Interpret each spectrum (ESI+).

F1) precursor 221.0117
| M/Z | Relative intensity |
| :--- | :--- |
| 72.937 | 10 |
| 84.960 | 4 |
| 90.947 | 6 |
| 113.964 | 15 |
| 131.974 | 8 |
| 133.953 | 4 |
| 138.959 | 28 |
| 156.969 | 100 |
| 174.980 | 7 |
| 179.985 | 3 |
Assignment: Likely inorganic or metal-containing ion. Estimated probability 0.80. Retention 721 s.

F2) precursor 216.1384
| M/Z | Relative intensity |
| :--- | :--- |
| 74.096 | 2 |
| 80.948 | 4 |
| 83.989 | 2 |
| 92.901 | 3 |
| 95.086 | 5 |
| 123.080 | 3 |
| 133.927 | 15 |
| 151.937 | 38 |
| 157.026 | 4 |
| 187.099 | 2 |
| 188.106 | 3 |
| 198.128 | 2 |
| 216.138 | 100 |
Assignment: Likely inorganic or metal-containing ion. Estimated probability 0.80. Retention 310 s.

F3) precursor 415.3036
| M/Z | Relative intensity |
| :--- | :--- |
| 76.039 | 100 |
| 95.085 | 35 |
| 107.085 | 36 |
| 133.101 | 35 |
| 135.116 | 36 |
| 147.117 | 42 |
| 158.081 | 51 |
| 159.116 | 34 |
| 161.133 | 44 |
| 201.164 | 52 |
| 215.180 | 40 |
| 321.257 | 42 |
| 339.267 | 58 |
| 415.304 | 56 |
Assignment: By mass alone: 161.133 C12H17+, 159.116 C12H15+, 158.081 C7H12NO3+, 147.117 C11H15+, 135.116 C10H15+, 133.101 C10H13+, 107.085 C8H11+, 95.085 C7H11+, 76.039 C2H6NO2+. Retention 270 s.

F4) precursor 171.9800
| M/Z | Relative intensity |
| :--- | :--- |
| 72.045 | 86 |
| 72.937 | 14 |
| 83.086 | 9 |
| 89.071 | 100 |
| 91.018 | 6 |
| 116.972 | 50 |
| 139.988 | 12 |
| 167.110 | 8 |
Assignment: Unknown. Retention 578 s.

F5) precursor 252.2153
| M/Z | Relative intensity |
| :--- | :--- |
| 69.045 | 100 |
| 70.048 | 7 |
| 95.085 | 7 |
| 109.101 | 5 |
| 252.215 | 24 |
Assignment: Unassigned. Retention 264 s.

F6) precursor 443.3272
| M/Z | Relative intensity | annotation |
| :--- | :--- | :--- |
| 71.891 | 5 |  |
| 109.921 | 5 |  |
| 146.060 | 7 | C9H8NO+ |
| 159.092 | 26 | C10H11N2+ |
| 188.071 | 100 | C11H10NO2+ |
| 205.097 | 27 | C11H13N2O2+ |
| 408.141 | 6 |  |
Assignment: [M+H]+ of C27H42N2O3; a weak lead is C16:0 N-Acyl Tryptophan, CCCCCCCCCCCCCCCC(=O)NC(Cc1c[nH]c2ccccc12)C(=O)O or something close to it. Likely class: Carboxylic acids and derivatives. Estimated probability 0.67. Retention 474 s.
Possible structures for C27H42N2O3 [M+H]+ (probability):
C16:0 N-Acyl Tryptophan, CCCCCCCCCCCCCCCC(=O)NC(Cc1c[nH]c2ccccc12)C(=O)O, p=0.67
other, p=0.33

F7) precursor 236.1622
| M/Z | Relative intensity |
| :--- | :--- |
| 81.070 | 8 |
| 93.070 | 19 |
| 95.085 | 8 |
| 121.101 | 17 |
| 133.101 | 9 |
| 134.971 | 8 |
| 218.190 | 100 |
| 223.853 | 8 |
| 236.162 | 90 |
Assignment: By mass alone: 133.101 C10H13+, 95.085 C7H11+, 81.070 C6H9+. Retention 256 s.

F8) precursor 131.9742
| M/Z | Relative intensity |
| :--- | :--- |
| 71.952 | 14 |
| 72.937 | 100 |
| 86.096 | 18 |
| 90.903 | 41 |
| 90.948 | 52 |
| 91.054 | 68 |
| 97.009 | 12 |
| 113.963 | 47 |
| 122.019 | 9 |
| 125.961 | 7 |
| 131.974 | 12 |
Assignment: Likely inorganic or metal-containing ion. Estimated probability 0.80. Retention 260 s.

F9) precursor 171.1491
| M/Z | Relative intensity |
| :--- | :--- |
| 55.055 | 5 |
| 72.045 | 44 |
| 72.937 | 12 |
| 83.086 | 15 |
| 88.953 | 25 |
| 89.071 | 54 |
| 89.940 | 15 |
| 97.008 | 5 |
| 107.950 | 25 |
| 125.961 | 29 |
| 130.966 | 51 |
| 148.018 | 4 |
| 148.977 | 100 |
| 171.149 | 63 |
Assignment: Ion formula probably C9H19N2O+. Some main peaks are unassigned, so the spectrum may be mixed. Retention 221 s.

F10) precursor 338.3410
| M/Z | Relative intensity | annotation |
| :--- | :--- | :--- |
| 57.070 | 55 | C4H9+ |
| 69.070 | 65 | C5H9+ |
| 71.086 | 37 | C5H11+ |
| 81.070 | 44 | C6H9+ |
| 83.086 | 67 | C6H11+ |
| 95.085 | 50 | C7H11+ |
| 97.101 | 74 | C7H13+ |
| 109.101 | 28 | C8H13+ |
| 111.117 | 36 | C8H15+ |
| 121.101 | 29 | C9H13+ |
| 135.117 | 31 | C10H15+ |
| 303.304 | 41 | C22H39+ |
| 321.314 | 38 | C22H41O+ |
| 338.341 | 100 | C22H44NO+ (precursor) |
Assignment: Ion C22H44NO+, likely [M+H]+ of C22H43NO; structure open. Likely class: Fatty Acyls. Estimated probability 0.95. Retention 546 s.

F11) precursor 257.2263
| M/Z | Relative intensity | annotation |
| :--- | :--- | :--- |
| 54.902 | 4 |  |
| 95.085 | 7 | C7H11+ |
| 109.101 | 7 | C8H13+ |
| 133.102 | 6 | C10H13+ |
| 135.117 | 12 | C10H15+ |
| 140.068 | 45 |  |
| 142.122 | 7 |  |
| 147.117 | 23 | C11H15+ |
| 149.077 | 4 |  |
| 149.132 | 7 | C11H17+ |
| 161.132 | 41 | C12H17+ |
| 169.060 | 5 |  |
| 175.147 | 11 | C13H19+ |
| 257.226 | 100 | C19H29+ (precursor) |
Assignment: The ion is C19H29+. Estimated probability 1.00. Retention 267 s.
Possible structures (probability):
Androstane-3,17-diol, CC12CCC3C(CCC4CC(O)CCC43C)C1CCC2O as [M+H-2H2O]+, p=0.30
Androstenol, CC12C=CCC1C1CCC3CC(O)CCC3(C)C1CC2 as [M+H-H2O]+, p=0.11
CC12CCCC=C1CCC1C2CCC2(C)C(O)CCC12 as [M+H-H2O]+, p=0.09
CC12CCCCC1=CCC1C2=CCC2(C)CCCC12 as [M+H]+, p=0.04
other, p=0.46

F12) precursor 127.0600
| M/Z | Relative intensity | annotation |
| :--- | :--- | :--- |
| 59.061 | 95 | C2H7N2+ |
| 68.013 | 8 | C3H2NO+ |
| 69.034 | 8 |  |
| 83.060 | 10 |  |
| 84.044 | 34 |  |
| 84.081 | 19 |  |
| 85.028 | 9 |  |
| 85.040 | 55 | C3H5N2O+ |
| 85.048 | 19 |  |
| 85.076 | 24 |  |
| 86.035 | 21 |  |
| 86.060 | 23 |  |
| 110.060 | 22 |  |
| 127.061 | 100 | C4H7N4O+ (precursor) |
Assignment: Ion C4H7N4O+, likely [M+H]+ of C4H6N4O; structure open. Estimated probability 0.87. Retention 704 s.

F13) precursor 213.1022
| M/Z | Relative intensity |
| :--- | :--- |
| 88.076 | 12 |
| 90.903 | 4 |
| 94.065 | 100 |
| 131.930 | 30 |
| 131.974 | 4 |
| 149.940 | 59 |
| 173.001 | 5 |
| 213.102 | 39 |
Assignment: 1,3-Diphenylurea, O=C(Nc1ccccc1)Nc1ccccc1; C13H12N2O, [M+H]+. No standard was run. Retention 279 s.

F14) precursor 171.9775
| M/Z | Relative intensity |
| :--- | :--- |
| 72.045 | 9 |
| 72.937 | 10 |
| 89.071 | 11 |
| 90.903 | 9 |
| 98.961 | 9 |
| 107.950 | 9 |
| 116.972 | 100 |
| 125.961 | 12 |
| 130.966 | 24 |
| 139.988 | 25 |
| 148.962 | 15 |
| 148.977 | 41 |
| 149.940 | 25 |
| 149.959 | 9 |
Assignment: Likely inorganic or metal-containing ion. Estimated probability 0.80. Retention 713 s.

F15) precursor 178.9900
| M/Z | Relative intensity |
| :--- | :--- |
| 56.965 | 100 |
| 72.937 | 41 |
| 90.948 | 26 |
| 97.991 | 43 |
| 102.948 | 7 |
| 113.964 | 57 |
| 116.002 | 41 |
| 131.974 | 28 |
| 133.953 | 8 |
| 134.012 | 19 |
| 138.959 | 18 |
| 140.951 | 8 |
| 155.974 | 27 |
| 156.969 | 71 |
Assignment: Likely inorganic or metal-containing ion. Estimated probability 0.80. Retention 722 s.

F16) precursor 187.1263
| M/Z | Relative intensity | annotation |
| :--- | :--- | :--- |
| 68.014 | 6 |  |
| 83.086 | 10 | C6H11+ |
| 88.021 | 100 | C3H6NS+ |
| 122.964 | 34 |  |
| 145.981 | 10 |  |
| 187.125 | 28 | C9H19N2S+ (precursor) |
Assignment: [M+H]+ of C9H18N2S; best candidate, uncertain: 3-cyclohexyl-1,1-dimethylthiourea, CN(C)C(=S)NC1CCCCC1. Estimated probability 0.62. Retention 470 s.
Possible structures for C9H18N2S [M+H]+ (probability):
3-cyclohexyl-1,1-dimethylthiourea, CN(C)C(=S)NC1CCCCC1, p=0.62
other, p=0.38

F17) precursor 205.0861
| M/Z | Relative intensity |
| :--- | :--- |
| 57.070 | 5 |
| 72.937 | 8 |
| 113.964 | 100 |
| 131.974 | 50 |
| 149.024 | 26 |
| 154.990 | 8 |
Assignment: The ion is C12H13O3+. A better scan would help confirm this. Some main peaks are unassigned, so the spectrum may be mixed. Retention 405 s.

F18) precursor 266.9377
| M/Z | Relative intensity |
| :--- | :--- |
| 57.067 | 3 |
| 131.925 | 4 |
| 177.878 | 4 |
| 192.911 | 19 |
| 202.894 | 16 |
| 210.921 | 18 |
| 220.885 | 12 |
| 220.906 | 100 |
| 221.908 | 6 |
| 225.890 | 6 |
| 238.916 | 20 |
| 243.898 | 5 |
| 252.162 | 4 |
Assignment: Likely inorganic or metal-containing ion. Estimated probability 0.80. Retention 720 s.

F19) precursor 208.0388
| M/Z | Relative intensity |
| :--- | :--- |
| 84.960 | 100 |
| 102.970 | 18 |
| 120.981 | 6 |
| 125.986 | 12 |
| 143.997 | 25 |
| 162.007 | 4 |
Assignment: Probably not a sample metabolite as such: calcium adduct ion, CaC7H10N3O2+. Estimated probability 0.80. Retention 731 s.

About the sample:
Species: Homo sapiens
MS platform: Q Exactive
Sample metadata: time: Visit1; sampling clock time: 5:20; clinical group: sleep deprivation; method: C18 positive mode Q Exactive; extract: methanol-water (4:1); material: blood plasma
Data set: ONR Primary - Human-Plasma
